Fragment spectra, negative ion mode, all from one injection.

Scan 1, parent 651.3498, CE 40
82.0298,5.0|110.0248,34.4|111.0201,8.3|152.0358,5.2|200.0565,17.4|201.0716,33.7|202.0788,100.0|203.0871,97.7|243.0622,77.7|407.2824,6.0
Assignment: Tentative formulas, best first: C33H51N2O11- 0.46. By mass alone: 111.0201 C4H3N2O2-, 110.0248 C5H4NO2-. It comes off at 1.3 min.

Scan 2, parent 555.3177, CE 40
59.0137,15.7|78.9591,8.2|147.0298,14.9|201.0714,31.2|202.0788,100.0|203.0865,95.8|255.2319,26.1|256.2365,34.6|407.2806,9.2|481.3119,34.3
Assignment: By mass alone: 147.0298 C5H7O5-, 59.0137 C2H3O2-. The spectrum may be mixed. It comes off at 1.3 min.

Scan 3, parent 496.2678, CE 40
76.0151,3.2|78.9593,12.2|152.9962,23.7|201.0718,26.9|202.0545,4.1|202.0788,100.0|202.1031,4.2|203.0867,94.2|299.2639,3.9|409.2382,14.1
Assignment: Tentatively the lipid LPS 16:0 (C22H44NO9P, [M-H]-). It comes off at 1.3 min.
Peak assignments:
  78.9593 = O3P-
  152.9962 = C3H6O5P-

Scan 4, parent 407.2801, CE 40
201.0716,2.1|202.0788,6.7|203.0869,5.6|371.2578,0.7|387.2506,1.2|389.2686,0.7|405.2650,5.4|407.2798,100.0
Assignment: The ion is C24H39O5-. It comes off at 1.3 min.

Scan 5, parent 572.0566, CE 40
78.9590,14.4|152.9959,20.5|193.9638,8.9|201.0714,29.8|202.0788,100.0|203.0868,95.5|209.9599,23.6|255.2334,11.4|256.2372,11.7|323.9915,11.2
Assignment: No annotation. The spectrum may be mixed. It comes off at 1.4 min.

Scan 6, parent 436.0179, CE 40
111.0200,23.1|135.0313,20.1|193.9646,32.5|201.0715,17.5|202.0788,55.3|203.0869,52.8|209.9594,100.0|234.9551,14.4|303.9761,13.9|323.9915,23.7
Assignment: Neutral losses: C5H8O4 to 303.9761. By mass alone: 135.0313 C5H3N4O-, 111.0200 C4H3N2O2-. It comes off at 1.4 min.

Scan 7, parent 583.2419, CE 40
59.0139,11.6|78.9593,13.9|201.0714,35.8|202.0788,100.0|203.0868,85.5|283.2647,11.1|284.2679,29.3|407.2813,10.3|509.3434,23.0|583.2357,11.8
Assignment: By mass alone: 59.0139 C2H3O2-. The spectrum may be mixed. It comes off at 1.3 min.

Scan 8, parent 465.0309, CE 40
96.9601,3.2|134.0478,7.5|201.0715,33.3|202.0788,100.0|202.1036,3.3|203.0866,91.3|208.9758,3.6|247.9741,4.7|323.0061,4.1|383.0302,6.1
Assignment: Tentative formulas, best first: C14H18N4O8PS2- 0.15. It comes off at 1.2 min.

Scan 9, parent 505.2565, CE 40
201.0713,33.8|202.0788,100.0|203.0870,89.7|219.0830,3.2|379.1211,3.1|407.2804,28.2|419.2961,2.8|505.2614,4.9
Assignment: Tentative formulas, best first: C24H42O9P- 0.88. If right, neutral C24H43O9P, [M-H]-. Neutral losses: H3PO4 to 407.2804. It comes off at 1.2 min.

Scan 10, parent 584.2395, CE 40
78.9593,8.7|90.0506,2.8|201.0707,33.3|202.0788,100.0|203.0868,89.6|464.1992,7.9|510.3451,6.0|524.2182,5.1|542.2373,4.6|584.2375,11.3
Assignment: Tentative formulas, best first: C33H34N3O7- 0.35. It comes off at 1.3 min.

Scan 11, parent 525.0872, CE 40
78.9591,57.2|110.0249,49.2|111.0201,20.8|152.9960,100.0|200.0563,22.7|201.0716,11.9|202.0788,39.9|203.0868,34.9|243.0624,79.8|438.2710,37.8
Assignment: Tentative formulas, best first: C16H22N4O14P- 0.14. By mass alone: 111.0201 C4H3N2O2-, 110.0249 C5H4NO2-. It comes off at 1.4 min.

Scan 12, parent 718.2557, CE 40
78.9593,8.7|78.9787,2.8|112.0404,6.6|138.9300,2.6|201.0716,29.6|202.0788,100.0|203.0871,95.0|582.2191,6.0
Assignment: Tentative formulas, best first: C31H44NO18- 0.89; C42H41NO8P- 0.11. If right, neutral C31H45NO18, [M-H]-. Assuming C31H44NO18-: fragment formulas: 582.2191 C27H36NO13-, 112.0404 C5H6NO2-. It comes off at 1.5 min.

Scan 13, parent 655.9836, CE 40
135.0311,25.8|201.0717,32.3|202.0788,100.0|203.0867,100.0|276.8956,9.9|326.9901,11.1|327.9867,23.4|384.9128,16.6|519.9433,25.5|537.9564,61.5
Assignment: By mass alone: 135.0311 C5H3N4O-. It comes off at 1.4 min.

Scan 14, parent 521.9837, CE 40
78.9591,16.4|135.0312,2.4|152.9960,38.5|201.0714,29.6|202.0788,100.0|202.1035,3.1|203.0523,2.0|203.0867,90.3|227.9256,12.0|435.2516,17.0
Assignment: Tentative formulas, best first: C16H14NO15P2- 0.55. Assuming C16H14NO15P2-: main product ions: 152.9960 C3H6O5P-, 78.9591 O3P-. The spectrum may be mixed. It comes off at 1.4 min.

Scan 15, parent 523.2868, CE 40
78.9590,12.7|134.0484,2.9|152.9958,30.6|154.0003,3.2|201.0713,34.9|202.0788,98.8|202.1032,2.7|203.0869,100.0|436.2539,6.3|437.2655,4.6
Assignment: Probably LPS 18:1, C24H46NO9P, as [M-H]-. The selected precursor is its M+1 isotope peak. It comes off at 1.2 min.

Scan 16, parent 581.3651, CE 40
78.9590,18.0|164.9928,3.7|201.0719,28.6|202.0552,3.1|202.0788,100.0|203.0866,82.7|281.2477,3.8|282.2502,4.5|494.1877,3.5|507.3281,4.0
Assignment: Tentatively the lipid LPC 18:1 (C26H52NO7P, [M+CH3COO]-). The selected precursor is its M+1 isotope peak. The spectrum may be mixed. It comes off at 1.3 min.

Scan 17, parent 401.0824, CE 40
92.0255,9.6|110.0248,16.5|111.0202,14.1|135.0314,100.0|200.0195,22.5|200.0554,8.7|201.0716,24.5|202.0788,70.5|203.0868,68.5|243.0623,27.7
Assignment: Tentative formulas, best first: C14H12F3N6O5- 0.30. By mass alone: 135.0314 C5H3N4O-, 111.0202 C4H3N2O2-, 110.0248 C5H4NO2-, 92.0255 C4H2N3-. It comes off at 1.4 min.

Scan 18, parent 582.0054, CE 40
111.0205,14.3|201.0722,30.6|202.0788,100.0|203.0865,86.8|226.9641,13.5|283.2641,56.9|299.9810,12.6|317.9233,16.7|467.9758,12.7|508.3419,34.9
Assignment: No annotation. It comes off at 1.4 min.

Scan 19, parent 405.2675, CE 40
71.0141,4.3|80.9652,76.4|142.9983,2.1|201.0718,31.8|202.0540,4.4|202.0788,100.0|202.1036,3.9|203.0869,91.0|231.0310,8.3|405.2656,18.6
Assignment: Tentative formulas, best first: C21H41O5S- 0.43. It comes off at 1.4 min.

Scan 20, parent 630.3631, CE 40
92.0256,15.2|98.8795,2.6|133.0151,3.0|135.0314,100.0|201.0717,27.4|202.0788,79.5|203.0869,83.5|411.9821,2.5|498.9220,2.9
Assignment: Tentative formulas, best first: C29H53N5O8P- 0.67. If right, neutral C29H54N5O8P, [M-H]-. Assuming C29H53N5O8P-: fragments: 135.0314 C5H3N4O-, 92.0256 C4H2N3-. It comes off at 1.4 min.

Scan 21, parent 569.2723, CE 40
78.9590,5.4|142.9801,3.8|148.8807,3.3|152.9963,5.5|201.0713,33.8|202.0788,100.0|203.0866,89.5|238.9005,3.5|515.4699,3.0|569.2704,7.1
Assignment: Tentative formulas, best first: C25H46O12P- 0.83. If right, neutral C25H47O12P, [M-H]-. Assuming C25H46O12P-: main product ions: 152.9963 C3H6O5P-, 78.9590 O3P-. It comes off at 1.3 min.

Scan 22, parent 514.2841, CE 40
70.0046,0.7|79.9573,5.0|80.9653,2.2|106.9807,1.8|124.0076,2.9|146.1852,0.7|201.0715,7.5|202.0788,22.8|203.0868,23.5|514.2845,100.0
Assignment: Likely Taurocholic acid, CC(CCC(=O)NCCS(=O)(=O)O)C1CCC2C3C(O)CC4CC(O)CCC4(C)C3CC(O)C12C or a close isomer (C26H45NO7S, [M-H]-). It comes off at 1.2 min.
Peak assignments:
  80.9653 = HO3S-
  106.9807 = C2H3O3S-
  124.0076 = C2H6NO3S-
  514.2845 = precursor
Possible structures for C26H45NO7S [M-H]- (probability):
  CC(CCC(=O)NCCS(=O)(=O)O)C1CCC2C3(O)CCC4CC(O)CCC4(C)C3CC(O)C12C 0.06
  Taurocholic acid, CC(CCC(=O)NCCS(=O)(=O)O)C1CCC2C3C(O)CC4CC(O)CCC4(C)C3CC(O)C12C 0.05
  CC(CCC(=O)NCCS(=O)(=O)O)C1CCC2C3CC(O)C4CC(O)CCC4(C)C3CC(O)C12C 0.05
  CC(CCC(=O)NCCS(=O)(=O)O)C1C(O)CC2C3C(O)CC4CC(O)CCC4(C)C3CCC21C 0.03
  taurohyocholic acid, CC(CCC(=O)NCCS(=O)(=O)O)C1CCC2C3C(O)C(O)C4CC(O)CCC4(C)C3CCC12C 0.03
  none of these 0.78

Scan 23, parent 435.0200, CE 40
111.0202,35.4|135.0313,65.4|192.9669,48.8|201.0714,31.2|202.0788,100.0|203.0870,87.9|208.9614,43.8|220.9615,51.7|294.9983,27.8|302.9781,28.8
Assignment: Tentative formulas, best first: C13H16N4O7PS2- 0.14. Neutral losses: C5H8O4 to 302.9781. By mass alone: 135.0313 C5H3N4O-, 111.0202 C4H3N2O2-. It comes off at 1.4 min.

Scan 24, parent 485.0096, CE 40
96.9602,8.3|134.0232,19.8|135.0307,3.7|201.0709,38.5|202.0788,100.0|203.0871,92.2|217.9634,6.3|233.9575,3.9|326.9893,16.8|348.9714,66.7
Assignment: Probably not a sample metabolite as such: copper adduct ion, CuC11H21N3O12Cl-. It comes off at 1.4 min.

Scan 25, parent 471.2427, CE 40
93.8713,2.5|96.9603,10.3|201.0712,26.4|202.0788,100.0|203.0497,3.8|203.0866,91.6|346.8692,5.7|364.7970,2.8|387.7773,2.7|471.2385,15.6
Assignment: Tentative formulas, best first: C24H39O7S- 0.13. It comes off at 1.5 min.

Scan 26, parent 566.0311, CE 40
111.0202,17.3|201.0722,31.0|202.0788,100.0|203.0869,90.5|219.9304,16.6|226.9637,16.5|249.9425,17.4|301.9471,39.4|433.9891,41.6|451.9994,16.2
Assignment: Neutral losses: C5H8O4 to 433.9891. By mass alone: 111.0202 C4H3N2O2-. It comes off at 1.4 min.

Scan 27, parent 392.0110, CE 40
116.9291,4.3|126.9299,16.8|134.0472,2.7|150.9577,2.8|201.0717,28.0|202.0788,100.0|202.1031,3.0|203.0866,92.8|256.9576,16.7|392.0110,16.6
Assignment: Tentative formulas, best first: C16H11ClN3O5S- 0.09. It comes off at 1.2 min.

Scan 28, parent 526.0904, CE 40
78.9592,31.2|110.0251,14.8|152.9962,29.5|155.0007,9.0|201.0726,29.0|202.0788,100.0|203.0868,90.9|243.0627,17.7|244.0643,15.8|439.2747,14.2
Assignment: By mass alone: 110.0251 C5H4NO2-. It comes off at 1.4 min.

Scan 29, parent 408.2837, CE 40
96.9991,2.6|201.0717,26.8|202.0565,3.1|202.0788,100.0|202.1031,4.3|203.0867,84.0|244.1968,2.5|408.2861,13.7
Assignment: The ion is C24H39O5-. The selected precursor is its M+1 isotope peak. It comes off at 1.5 min.

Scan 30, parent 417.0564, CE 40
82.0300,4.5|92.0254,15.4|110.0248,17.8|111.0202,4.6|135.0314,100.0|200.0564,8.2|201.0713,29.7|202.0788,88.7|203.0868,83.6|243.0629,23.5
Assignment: Tentative formulas, best first: C12H14N6O9P- 0.25. By mass alone: 135.0314 C5H3N4O-, 110.0248 C5H4NO2-, 92.0254 C4H2N3-. It comes off at 1.4 min.

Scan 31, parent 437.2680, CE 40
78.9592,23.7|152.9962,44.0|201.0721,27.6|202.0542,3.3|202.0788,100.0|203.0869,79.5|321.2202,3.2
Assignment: Ion formula probably C21H42O7P-. May be an in-source fragment. It comes off at 1.3 min.

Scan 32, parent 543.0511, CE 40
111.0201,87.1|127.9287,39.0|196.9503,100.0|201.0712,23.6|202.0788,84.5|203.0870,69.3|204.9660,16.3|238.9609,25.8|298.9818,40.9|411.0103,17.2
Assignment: Likely inorganic or metal-containing ion. It comes off at 1.4 min.

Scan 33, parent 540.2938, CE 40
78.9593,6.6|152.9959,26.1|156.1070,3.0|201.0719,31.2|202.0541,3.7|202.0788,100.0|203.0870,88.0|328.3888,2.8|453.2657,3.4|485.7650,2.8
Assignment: Ion formula probably C24H47NO10P-. Another ion of the same compound would help confirm this. It comes off at 1.5 min.
Peak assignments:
  78.9593 = O3P-
  152.9959 = C3H6O5P-

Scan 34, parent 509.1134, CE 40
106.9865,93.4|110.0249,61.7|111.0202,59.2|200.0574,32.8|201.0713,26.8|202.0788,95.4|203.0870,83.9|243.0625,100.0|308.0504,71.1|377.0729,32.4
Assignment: Neutral losses: C5H8O4 to 377.0729. By mass alone: 111.0202 C4H3N2O2-, 110.0249 C5H4NO2-. It comes off at 1.4 min.

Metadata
Instrument: Thermo Orbitrap Exploris 120
Run type: pooled QC
Sample: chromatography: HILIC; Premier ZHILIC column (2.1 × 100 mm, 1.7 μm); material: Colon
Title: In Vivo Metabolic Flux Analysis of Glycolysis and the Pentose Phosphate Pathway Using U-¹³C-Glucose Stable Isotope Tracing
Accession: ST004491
